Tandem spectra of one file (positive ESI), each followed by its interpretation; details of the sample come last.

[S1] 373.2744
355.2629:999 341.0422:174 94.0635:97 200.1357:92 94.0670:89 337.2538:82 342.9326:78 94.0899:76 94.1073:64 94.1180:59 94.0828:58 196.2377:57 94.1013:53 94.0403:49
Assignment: C24H37O3+; most likely C24H36O3 as [M+H]+. No structure assigned. Class: Steroids and steroid derivatives. Eluted at 8.1 min.
Possible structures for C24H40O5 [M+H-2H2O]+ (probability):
  Muricholic acid, CC(CCC(=O)O)C1CCC2C3C(O)C(O)C4CC(O)CCC4(C)C3CCC12C 0.16
  none of these 0.84
Peaks:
  355.2629: C24H35O2+ (H2O lost)

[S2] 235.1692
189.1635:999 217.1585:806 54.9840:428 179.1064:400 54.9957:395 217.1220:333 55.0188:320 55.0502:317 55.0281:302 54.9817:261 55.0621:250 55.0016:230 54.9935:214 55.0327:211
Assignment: C15H23O2+; most likely C15H22O2 as [M+H]+. No structure assigned. Much of the strong signal is not assigned to this ion. Eluted at 8.1 min.

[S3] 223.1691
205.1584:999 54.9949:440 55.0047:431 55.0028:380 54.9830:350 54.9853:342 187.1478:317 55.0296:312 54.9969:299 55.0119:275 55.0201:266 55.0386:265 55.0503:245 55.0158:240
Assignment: The ion is C14H23O2+. Much of the strong signal is not assigned to this ion. Eluted at 8.3 min.

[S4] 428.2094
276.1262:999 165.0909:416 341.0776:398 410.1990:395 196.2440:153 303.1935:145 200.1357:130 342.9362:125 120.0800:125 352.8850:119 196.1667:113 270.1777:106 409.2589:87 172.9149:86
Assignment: Tentative composition C21H34NO6S+. This scan alone may not settle the call. Eluted at 8.2 min.
Peaks:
  410.1990: C21H32NO5S+ (H2O lost)
  276.1262: C12H22NO4S+ (C9H12O2 lost)
  165.0909: C10H13O2+
  120.0800: C8H10N+

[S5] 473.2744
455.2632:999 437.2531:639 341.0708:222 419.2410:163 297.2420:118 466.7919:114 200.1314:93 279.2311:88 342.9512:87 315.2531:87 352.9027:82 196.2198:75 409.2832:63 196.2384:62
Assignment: Losses from the precursor: H2O to 455.2632, 2 H2O to 437.2531, 3 H2O to 419.2410, C6H8O6 to 297.2420. Tentative formulas, best first: C24H41O9+ (score 0.90, explains 49%); C25H37N4O5+ (score 0.08, explains 51%). The first would be C24H40O9 as [M+H]+. If C24H41O9+: fragment formulas: 455.2632 C24H39O8+, 437.2531 C24H37O7+, 419.2410 C24H35O6+, 315.2531 C18H35O4+, 297.2420 C18H33O3+, 279.2311 C18H31O2+. Eluted at 9.2 min.

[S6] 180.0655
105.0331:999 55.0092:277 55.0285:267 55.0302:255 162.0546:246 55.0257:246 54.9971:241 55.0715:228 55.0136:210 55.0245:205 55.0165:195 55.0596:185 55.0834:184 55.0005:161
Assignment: C9H10NO3+; most likely C9H9NO3 as [M+H]+. No structure assigned. Much of the strong signal is not assigned to this ion. Eluted at 9.5 min.

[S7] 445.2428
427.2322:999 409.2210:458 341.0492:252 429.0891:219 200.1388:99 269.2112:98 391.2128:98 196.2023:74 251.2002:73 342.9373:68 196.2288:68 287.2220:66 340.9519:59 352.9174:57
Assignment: Losses from the precursor: H2O to 427.2322, 2 H2O to 409.2210. Tentative formulas, best first: C22H37O9+ (score 0.80, explains 37%). The first would be C22H36O9 as [M+H]+. If C22H37O9+: fragment formulas: 427.2322 C22H35O8+, 409.2210 C22H33O7+, 287.2220 C16H31O4+, 269.2112 C16H29O3+, 251.2002 C16H27O2+. Eluted at 8.4 min.

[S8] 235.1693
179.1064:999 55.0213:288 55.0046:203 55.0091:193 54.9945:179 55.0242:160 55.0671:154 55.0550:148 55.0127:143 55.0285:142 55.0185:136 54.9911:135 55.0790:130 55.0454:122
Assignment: C15H23O2+; most likely C15H22O2 as [M+H]+. No structure assigned. Much of the strong signal is not assigned to this ion. Eluted at 10.6 min.

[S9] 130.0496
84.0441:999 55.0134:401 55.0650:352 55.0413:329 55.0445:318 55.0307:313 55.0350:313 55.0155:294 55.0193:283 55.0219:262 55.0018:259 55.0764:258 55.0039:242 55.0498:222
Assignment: C5H8NO3+; most likely C5H7NO3 as [M+H]+. No structure assigned. Much of the strong signal is not assigned to this ion. Eluted at 9.1 min.

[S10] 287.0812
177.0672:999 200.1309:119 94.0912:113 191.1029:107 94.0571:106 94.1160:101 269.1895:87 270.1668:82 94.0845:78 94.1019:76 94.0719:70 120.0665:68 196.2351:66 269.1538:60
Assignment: C9H21O6P2+; most likely C9H20O6P2 as [M+H]+. No structure assigned. This scan alone may not settle the call. Eluted at 9.5 min.
Possible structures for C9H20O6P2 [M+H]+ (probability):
  CCC1(COP(C)(=O)OC)COP(C)(=O)OC1 0.24
  none of these 0.76
Peaks:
  177.0672: C7H14O3P+ (C2H7O3P lost)

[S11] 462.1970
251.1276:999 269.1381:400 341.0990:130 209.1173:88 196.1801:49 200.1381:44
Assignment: C20H32NO11+; most likely C20H28O11 as [M+NH4]+. No structure assigned. This scan alone may not settle the call. Eluted at 8.6 min.
Peaks:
  269.1381: C14H21O5+ (C6H11NO6 lost)
  251.1276: C14H19O4+
  209.1173: C12H17O3+

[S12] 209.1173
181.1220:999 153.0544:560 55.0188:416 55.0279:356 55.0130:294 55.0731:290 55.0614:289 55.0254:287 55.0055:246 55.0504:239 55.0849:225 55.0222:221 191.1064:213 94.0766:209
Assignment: The ion is C12H17O3+. Much of the strong signal is not assigned to this ion. Eluted at 9.7 min.

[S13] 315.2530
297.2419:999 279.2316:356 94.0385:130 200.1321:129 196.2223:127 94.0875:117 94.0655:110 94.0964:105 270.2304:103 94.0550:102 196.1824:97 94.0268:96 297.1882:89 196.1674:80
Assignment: C18H35O4+; most likely C18H34O4 as [M+H]+. No structure assigned. Eluted at 9.1 min.
Peaks:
  297.2419: C18H33O3+ (H2O lost)
  279.2316: C18H31O2+ (2 H2O lost)

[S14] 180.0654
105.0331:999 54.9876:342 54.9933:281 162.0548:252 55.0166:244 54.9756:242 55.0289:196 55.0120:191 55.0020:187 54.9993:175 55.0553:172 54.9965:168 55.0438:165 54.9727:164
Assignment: The ion is C9H10NO3+. This scan alone may not settle the call. Much of the strong signal is not assigned to this ion. Eluted at 8.6 min.

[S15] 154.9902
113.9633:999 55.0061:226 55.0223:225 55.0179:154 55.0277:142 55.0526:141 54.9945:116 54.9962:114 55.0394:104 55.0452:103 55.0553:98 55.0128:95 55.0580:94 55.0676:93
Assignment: Reads as inorganic or metal-containing ion. This scan alone may not settle the call. Eluted at 10.3 min.

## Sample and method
Organism: Homo sapiens
Instrument: LTQ Orbitrap
Material: urine
Method: positive ionization, DDA, LTQ Orbitrap
Treatment: blueberry (Vaccinium corymbosum) supplement
Time: 48 h
Study: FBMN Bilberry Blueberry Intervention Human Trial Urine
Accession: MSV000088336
